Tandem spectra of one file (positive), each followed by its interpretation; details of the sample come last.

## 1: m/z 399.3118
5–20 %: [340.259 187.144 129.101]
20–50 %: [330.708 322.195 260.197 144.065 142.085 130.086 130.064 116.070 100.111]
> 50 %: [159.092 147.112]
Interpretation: Small ions: 116.070 C5H10NO2+, 100.111 C6H14N+. Retention time: 6.0 min.

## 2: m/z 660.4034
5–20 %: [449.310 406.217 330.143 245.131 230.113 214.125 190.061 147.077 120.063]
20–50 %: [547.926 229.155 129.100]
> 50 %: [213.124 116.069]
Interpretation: Small ions: 120.063 C4H10NO3+, 116.069 C5H10NO2+. Retention time: 6.0 min.

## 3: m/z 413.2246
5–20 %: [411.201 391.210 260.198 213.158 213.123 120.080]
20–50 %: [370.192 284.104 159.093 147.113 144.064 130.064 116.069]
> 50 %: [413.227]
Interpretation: Small ions: 116.069 C5H10NO2+. Retention time: 6.0 min.

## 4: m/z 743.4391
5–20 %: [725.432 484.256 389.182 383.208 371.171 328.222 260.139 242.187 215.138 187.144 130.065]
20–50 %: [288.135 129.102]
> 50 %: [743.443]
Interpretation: Ranked ion formulas (unconfirmed): C36H63N4O12+, score 0.17. Neutral losses: H2O to 725.432. Retention time: 6.0 min.

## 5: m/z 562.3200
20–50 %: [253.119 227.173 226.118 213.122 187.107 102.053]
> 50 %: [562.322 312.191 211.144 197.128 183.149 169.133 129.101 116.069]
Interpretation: Small ions: 116.069 C5H10NO2+, 102.053 C4H8NO2+. Retention time: 6.1 min.

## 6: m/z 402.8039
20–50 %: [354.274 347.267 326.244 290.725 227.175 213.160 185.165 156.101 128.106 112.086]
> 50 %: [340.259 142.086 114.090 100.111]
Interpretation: Small ions: 100.111 C6H14N+. Retention time: 6.2 min.

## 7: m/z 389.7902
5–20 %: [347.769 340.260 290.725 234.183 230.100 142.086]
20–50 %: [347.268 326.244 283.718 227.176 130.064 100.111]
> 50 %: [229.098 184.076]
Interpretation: Small ions: 100.111 C6H14N+. Retention time: 6.3 min.

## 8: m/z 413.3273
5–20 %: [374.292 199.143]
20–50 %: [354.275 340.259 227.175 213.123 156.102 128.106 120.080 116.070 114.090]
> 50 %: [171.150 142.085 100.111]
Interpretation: Small ions: 116.070 C5H10NO2+, 100.111 C6H14N+. Retention time: 6.4 min.

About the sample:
Organism or sample type: Photorhabdus or Xenorhabdus
Instrument: impact
Preparation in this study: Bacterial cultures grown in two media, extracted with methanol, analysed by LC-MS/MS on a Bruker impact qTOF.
Method: Bruker impact qTOF LC-MS/MS
Material: bacterial culture extract
Extract: methanol
Title: PhotoXeno Thai screen
MassIVE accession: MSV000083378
